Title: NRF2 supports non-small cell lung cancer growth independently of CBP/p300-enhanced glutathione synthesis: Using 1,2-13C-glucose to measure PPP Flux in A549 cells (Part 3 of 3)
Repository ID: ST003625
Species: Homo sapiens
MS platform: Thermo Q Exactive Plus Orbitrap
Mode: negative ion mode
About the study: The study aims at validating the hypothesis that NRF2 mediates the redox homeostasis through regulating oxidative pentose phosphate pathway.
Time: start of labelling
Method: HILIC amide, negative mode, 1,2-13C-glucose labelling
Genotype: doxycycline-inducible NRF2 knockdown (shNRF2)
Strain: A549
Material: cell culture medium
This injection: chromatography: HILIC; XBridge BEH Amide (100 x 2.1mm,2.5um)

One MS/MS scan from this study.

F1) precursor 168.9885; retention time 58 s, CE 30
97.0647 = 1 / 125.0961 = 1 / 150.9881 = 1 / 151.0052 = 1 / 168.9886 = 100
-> Likely inorganic or metal-containing ion. This scan alone may not settle the call.
